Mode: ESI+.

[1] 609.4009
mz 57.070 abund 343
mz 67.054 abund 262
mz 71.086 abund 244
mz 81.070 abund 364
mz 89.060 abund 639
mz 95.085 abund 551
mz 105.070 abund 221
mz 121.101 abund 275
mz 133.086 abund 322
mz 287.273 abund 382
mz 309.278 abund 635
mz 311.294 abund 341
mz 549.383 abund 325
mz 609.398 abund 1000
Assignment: Low-mass fragments fit 133.086 C6H13O3+, 105.070 C8H9+, 95.085 C7H11+, 89.060 C4H9O2+, 81.070 C6H9+, 71.086 C5H11+, 67.054 C5H7+, 57.070 C4H9+. Possible markers: 133.086 (polyethylene glycol unit), 89.060 (polyethylene glycol unit). Candidate ion formulas, none certain: C34H57O9+ (score 0.19, explains 95%). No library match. Elutes at 495 s.

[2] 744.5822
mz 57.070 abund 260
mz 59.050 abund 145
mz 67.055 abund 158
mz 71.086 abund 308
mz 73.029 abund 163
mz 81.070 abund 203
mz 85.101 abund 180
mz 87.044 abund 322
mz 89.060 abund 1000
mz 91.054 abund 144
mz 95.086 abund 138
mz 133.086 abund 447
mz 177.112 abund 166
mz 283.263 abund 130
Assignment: Peaks explained: 133.086 C6H13O3+, 89.060 C4H9O2+, 87.044 C4H7O2+. [M+NH4]+ of C38H78O12; a weak lead is CCCCCCCCCCCCCCCCOCCOCCOCCOCCOCCOCCOCCOCCOCCOCCOCCO or something close to it. Class: Organooxygen compounds. Elutes at 497 s.
Ranked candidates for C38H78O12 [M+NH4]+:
CCCCCCCCCCCCCCCCOCCOCCOCCOCCOCCOCCOCCOCCOCCOCCOCCO: 0.57
other: 0.43

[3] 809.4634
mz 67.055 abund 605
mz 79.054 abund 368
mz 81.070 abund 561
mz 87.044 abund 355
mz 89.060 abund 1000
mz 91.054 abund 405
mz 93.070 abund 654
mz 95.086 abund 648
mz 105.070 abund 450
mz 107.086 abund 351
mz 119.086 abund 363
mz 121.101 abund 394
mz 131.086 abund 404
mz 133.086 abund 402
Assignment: Low-mass fragments fit 131.086 C10H11+, 105.070 C8H9+, 95.086 C7H11+, 93.070 C7H9+, 91.054 C7H7+, 89.060 C4H9O2+, 81.070 C6H9+, 67.055 C5H7+. Possible markers: 91.054 (benzyl or tropylium), 89.060 (polyethylene glycol unit). No formula scored well. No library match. Elutes at 498 s.

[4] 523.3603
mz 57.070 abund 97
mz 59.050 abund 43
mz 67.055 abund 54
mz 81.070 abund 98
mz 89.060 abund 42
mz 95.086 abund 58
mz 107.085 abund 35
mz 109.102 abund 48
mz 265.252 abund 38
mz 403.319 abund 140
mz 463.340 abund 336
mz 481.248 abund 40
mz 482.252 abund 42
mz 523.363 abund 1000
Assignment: Losses from the precursor: C2H4O2 to 463.340. Ion formula probably C28H52NaO7+. This ion alone may not settle the call. Elutes at 499 s.

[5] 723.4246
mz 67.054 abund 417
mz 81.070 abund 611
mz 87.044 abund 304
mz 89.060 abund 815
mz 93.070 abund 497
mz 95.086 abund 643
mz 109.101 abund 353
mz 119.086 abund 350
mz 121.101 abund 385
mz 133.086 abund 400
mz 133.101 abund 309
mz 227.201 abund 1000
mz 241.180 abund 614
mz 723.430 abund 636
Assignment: Low-mass fragments fit 133.086 C6H13O3+, 119.086 C9H11+, 109.101 C8H13+, 95.086 C7H11+, 93.070 C7H9+, 89.060 C4H9O2+, 81.070 C6H9+, 67.054 C5H7+. Possible markers: 133.086 (polyethylene glycol unit), 89.060 (polyethylene glycol unit). Candidate ion formulas, none certain: C39H64O10P+ (score 0.09, explains 100%). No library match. Elutes at 500 s.

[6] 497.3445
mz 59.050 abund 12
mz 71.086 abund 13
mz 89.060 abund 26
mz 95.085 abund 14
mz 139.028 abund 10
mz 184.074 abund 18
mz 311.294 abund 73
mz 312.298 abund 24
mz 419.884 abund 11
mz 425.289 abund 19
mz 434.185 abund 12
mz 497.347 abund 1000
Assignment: C26H50NaO7+; most likely C26H50O7 as [M+Na]+. No structure assigned. This scan alone may not settle the call. Elutes at 503 s.

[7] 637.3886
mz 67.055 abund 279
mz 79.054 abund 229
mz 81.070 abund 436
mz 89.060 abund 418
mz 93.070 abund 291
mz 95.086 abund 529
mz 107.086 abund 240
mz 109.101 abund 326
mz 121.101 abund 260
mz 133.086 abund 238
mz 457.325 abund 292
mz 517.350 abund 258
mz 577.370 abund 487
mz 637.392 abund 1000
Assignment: Losses from the precursor: C6H12O6 to 457.325. Ion formula probably C33H58NaO10+. Elutes at 503 s.

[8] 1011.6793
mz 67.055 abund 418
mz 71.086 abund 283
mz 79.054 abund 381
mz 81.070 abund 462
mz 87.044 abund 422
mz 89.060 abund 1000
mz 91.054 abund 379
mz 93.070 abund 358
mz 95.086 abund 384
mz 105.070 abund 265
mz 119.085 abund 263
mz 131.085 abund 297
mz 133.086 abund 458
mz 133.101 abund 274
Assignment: C50H100NaO18+; most likely C50H100O18 as [M+Na]+. No structure assigned. This ion alone may not settle the call. Elutes at 505 s.

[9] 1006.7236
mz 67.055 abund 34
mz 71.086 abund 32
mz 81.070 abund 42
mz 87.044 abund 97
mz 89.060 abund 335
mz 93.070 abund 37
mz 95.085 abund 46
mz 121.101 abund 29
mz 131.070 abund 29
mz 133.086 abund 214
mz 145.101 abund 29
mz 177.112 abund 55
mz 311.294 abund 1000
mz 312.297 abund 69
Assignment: Assigned ions: 311.294 C20H39O2+, 89.060 C4H9O2+. C50H104NO18+; most likely C50H100O18 as [M+NH4]+. No structure assigned. Elutes at 505 s.
Ranked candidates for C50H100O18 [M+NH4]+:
CCCCCCCCCCCCCCCCCC(=O)OCCOCCOCCOCCOCCOCCOCCOCCOCCOCCOCCOCCOCCOCCOCCOCCO (in silico): 0.16
other: 0.84

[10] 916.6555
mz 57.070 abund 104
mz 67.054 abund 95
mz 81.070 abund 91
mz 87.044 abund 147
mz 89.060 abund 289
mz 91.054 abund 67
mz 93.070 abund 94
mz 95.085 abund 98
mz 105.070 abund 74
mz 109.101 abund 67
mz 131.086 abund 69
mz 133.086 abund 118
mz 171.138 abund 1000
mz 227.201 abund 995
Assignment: C46H94NO16+; most likely C46H90O16 as [M+NH4]+. No structure assigned. This scan alone may not settle the call. Elutes at 505 s.
Ranked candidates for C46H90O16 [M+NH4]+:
CCCCCCCCCCCC(=O)OCCOCCOCCOCCOCCOCCOCCOCCOCCOCCOCCOCCOCCOC(=O)CCCCCCC (in silico): 0.18
other: 0.82

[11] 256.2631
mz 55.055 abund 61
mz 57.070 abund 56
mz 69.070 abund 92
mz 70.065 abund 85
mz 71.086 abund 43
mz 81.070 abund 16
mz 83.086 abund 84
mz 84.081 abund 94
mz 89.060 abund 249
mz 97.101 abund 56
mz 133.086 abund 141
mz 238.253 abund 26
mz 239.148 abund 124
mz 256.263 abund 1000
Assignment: Losses from the precursor: H2O to 238.253. Fragment formulas: 84.081 C5H10N+, 83.086 C6H11+, 70.065 C4H8N+, 69.070 C5H9+. C16H34NO+; most likely C16H33NO as [M+H]+. No structure assigned. Elutes at 506 s.

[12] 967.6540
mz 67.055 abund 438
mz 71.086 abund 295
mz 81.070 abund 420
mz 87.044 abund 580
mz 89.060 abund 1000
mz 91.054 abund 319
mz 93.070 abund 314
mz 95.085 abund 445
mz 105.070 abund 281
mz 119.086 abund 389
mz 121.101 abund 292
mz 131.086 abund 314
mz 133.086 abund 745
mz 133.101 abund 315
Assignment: C48H96NaO17+; most likely C48H96O17 as [M+Na]+. No structure assigned. This ion alone may not settle the call. Elutes at 507 s.

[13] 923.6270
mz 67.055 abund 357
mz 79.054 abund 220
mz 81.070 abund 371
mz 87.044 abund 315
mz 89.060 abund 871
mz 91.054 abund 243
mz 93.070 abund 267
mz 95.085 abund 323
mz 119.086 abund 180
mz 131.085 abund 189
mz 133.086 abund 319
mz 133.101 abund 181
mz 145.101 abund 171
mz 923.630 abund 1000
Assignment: Ion formula probably C46H92NaO16+. This scan alone may not settle the call. Elutes at 507 s.
Ranked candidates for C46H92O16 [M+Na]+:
CCCCCCCCCCCCCCCCCC(=O)OCCOCCOCCOCCOCCOCCOCCOCCOCCOCCOCCOCCOCCOCCO: 0.29
other: 0.71

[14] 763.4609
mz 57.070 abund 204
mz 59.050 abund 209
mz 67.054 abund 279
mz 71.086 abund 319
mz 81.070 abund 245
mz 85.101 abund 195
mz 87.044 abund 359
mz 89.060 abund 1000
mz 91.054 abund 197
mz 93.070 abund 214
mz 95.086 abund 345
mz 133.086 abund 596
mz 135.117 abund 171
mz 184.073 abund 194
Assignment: Low-mass fragments fit 133.086 C6H13O3+, 95.086 C7H11+, 93.070 C7H9+, 89.060 C4H9O2+, 87.044 C4H7O2+, 81.070 C6H9+, 71.086 C5H11+, 67.054 C5H7+. Possible markers: 133.086 (polyethylene glycol unit), 89.060 (polyethylene glycol unit). No formula scored well. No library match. Elutes at 508 s.

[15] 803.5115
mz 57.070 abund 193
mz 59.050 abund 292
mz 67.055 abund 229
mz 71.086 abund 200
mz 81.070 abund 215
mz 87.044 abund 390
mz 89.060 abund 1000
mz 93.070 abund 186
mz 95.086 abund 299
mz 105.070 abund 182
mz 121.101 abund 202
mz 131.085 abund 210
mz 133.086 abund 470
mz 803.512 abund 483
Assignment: Low-mass fragments fit 133.086 C6H13O3+, 131.085 C10H11+, 95.086 C7H11+, 89.060 C4H9O2+, 87.044 C4H7O2+, 81.070 C6H9+, 67.055 C5H7+, 59.050 C3H7O+. Possible markers: 133.086 (polyethylene glycol unit), 89.060 (polyethylene glycol unit). No formula scored well. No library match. Elutes at 508 s.

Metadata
Species: Homo sapiens
Acquired on: Q Exactive
Study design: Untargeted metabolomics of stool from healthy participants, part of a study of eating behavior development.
Method: C18 RP-UHPLC, Q Exactive, positive mode
Clinical group: healthy
Extract: ethanol-water (9:1)
Material: stool
Title: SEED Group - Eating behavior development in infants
